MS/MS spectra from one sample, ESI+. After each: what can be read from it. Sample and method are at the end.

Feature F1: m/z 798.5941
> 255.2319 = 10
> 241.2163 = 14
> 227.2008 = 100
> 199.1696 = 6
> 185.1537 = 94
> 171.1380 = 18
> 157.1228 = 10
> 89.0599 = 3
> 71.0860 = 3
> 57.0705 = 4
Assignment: Fragments with one fitting formula: 171.1380 C10H19O2+, 157.1228 C9H17O2+. No confident formula. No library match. Eluted at 430 s.

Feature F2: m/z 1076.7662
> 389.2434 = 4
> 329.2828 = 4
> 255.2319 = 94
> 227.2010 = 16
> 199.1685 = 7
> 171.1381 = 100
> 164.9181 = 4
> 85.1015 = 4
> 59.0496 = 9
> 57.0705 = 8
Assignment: Fragments with one fitting formula: 171.1381 C10H19O2+, 59.0496 C3H7O+, 57.0705 C4H9+. No confident formula. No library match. Eluted at 431 s.

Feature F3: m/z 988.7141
> 255.2322 = 27 "C16H31O2+"
> 227.2009 = 93 "C14H27O2+"
> 199.1694 = 100 "C12H23O2+"
> 171.1382 = 29 "C10H19O2+"
> 133.0862 = 2
> 95.0857 = 3
> 89.0599 = 4 "C4H9O2+"
> 85.1015 = 3
> 71.0859 = 3
> 57.0704 = 6 "C4H9+"
Assignment: C50H102NO17+; most likely C50H98O17 as [M+NH4]+. No structure assigned. Eluted at 432 s.
Chance of each structure for C50H98O17 [M+NH4]+: CCCCCCCCCCCC(=O)OCCOCCOCCOCCOCCOCCOCCOCCOCCOCCOCCOCCOCCOCCOC(=O)CCCCCCCCC (in silico) (0.16); something else (0.84)

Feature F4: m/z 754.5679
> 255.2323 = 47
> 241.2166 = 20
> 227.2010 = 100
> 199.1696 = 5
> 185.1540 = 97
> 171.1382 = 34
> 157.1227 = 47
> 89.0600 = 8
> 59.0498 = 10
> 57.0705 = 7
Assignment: Tentative formulas, best first: C39H80NO12+ 0.58. If C39H80NO12+: peaks explained: 255.2323 C16H31O2+, 241.2166 C15H29O2+, 227.2010 C14H27O2+, 199.1696 C12H23O2+, 185.1540 C11H21O2+, 171.1382 C10H19O2+, 157.1227 C9H17O2+, 89.0600 C4H9O2+, 59.0498 C3H7O+, 57.0705 C4H9+. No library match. Eluted at 433 s.

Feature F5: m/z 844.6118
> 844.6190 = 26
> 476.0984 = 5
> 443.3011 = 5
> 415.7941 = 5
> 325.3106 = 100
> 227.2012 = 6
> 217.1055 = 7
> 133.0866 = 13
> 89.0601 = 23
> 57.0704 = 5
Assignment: Fragments with one fitting formula: 133.0866 C6H13O3+, 89.0601 C4H9O2+, 57.0704 C4H9+. No confident formula. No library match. Eluted at 433 s.

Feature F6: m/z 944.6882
> 255.2322 = 40 "C16H31O2+"
> 227.2009 = 99 "C14H27O2+"
> 199.1695 = 100 "C12H23O2+"
> 171.1382 = 44 "C10H19O2+"
> 95.0857 = 4 "C7H11+"
> 89.0599 = 4 "C4H9O2+"
> 85.1014 = 3
> 81.0701 = 2
> 71.0859 = 4
> 57.0704 = 6 "C4H9+"
Assignment: C48H98NO16+; most likely C48H94O16 as [M+NH4]+. No structure assigned. Class: Glycerolipids. Eluted at 434 s.
Chance of each structure for C48H94O16 [M+NH4]+: CCCCCCCCCCCCCC(=O)OCCOCCOCCOCCOCCOCCOCCOCCOCCOCCOCCOCCOCCOC(=O)CCCCCCC (in silico) (0.11); CCCCCCCCCCCC(=O)OCCOCCOCCOCCOCCOCCOCCOCCOCCOCCOCCOCCOCCOC(=O)CCCCCCCCC (in silico) (0.10); something else (0.79)

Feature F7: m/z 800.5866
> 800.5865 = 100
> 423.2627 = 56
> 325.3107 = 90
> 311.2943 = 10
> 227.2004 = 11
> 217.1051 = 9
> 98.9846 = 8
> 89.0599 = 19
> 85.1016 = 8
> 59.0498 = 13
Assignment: Fragments with one fitting formula: 89.0599 C4H9O2+, 85.1016 C6H13+, 59.0498 C3H7O+. No confident formula. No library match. Eluted at 435 s.

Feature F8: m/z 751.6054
> 401.2797 = 52 "C24H37N2O3+"
> 373.2485 = 46 "C22H33N2O3+"
> 282.2795 = 5 "C18H36NO+"
> 261.1228 = 3
> 255.2324 = 4
> 254.2484 = 4 "C16H32NO+"
> 227.2007 = 29 "C14H27O2+"
> 226.2170 = 100 "C14H28NO+"
> 199.1693 = 6 "C12H23O2+"
> 198.1853 = 16 "C12H24NO+"
Assignment: Tentatively the lipid HexCer 34:0;O4 (C40H79NO10, [M+NH4]+). Eluted at 437 s.

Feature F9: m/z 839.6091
> 255.2322 = 48 "C16H31O2+"
> 227.2009 = 92 "C14H27O2+"
> 199.1694 = 100 "C12H23O2+"
> 171.1382 = 51 "C10H19O2+"
> 95.0856 = 3
> 85.1013 = 2
> 81.0703 = 2
> 71.0859 = 4 "C5H11+"
> 57.0704 = 6 "C4H9+"
Assignment: [M+H]+ of C44H86O14; probably CCCCCCCCCCCC(=O)OCCOCCOCCOCCOCCOCCOCCOCCOCCOCCOCCOC(=O)CCCCCCCCC or a near isomer. Eluted at 437 s.

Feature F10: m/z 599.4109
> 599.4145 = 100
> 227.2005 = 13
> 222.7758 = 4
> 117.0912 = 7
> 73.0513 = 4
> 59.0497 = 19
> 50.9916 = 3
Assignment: Fragments with one fitting formula: 117.0912 C6H13O2+, 59.0497 C3H7O+. No confident formula. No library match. Eluted at 438 s.

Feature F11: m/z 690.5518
> 282.2793 = 5 "C18H36NO+"
> 255.2321 = 2
> 254.2482 = 4
> 227.2008 = 14 "C14H27O2+"
> 226.2169 = 100 "C14H28NO+"
> 198.1854 = 14 "C12H24NO+"
Assignment: Best ion formula, uncertain: C38H76NO9+. Eluted at 439 s.

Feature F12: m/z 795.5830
> 255.2322 = 63 "C16H31O2+"
> 228.2043 = 3
> 227.2009 = 100 "C14H27O2+"
> 200.1726 = 3
> 199.1694 = 100 "C12H23O2+"
> 171.1382 = 72 "C10H19O2+"
> 95.0858 = 3
> 85.1015 = 3
> 71.0858 = 4
> 57.0705 = 7 "C4H9+"
Assignment: [M+H]+ of C42H82O13; a weak lead is CCCCCCCCCCCC(=O)OCCOCCOCCOCCOCCOCCOCCOCCOCCOCCOC(=O)CCCCCCCCC or something close to it. Eluted at 439 s.
Chance of each structure for C42H82O13 [M+H]+: CCCCCCCCCCCC(=O)OCCOCCOCCOCCOCCOCCOCCOCCOCCOCCOC(=O)CCCCCCCCC (0.67); something else (0.33)

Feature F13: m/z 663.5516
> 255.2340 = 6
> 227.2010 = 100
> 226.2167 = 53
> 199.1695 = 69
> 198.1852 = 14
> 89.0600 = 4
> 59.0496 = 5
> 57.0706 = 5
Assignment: Tentative formulas, best first: C36H75N2O8+ 0.55. If C36H75N2O8+: fragment formulas: 227.2010 C14H27O2+, 226.2167 C14H28NO+, 199.1695 C12H23O2+, 198.1852 C12H24NO+, 59.0496 C3H7O+, 57.0706 C4H9+. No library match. Eluted at 441 s.

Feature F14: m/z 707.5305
> 255.2322 = 89 "C16H31O2+"
> 228.2042 = 3
> 227.2009 = 97 "C14H27O2+"
> 199.1694 = 99 "C12H23O2+"
> 171.1382 = 100 "C10H19O2+"
> 170.1544 = 3
> 95.0857 = 4
> 71.0859 = 5 "C5H11+"
> 67.0547 = 2
> 57.0704 = 9 "C4H9+"
Assignment: Best ion formula, uncertain: C38H75O11+. Eluted at 443 s.
Chance of each structure for C38H74O11 [M+H]+: CCCCCCCCCCCCCC(=O)OCCOCCOCCOCCOCCOCCOCCOCCOC(=O)CCCCCCC (in silico) (0.14); something else (0.86)

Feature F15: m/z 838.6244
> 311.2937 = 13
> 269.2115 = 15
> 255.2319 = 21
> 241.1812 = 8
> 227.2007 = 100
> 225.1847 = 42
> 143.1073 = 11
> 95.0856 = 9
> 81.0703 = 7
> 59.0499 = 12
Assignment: Fragments with one fitting formula: 143.1073 C8H15O2+, 95.0856 C7H11+, 81.0703 C6H9+. No confident formula. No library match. Eluted at 444 s.

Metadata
Species: Homo sapiens
Mass spectrometer: Q Exactive
Time: day 18
Treatment: bacteriophage therapy with antibiotics
Method: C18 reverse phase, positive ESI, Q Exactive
Extract: methanol-water (4:1)
Clinical group: Staphylococcus aureus device infection
Material: saliva swab
Study: Bacteriophage
Tags: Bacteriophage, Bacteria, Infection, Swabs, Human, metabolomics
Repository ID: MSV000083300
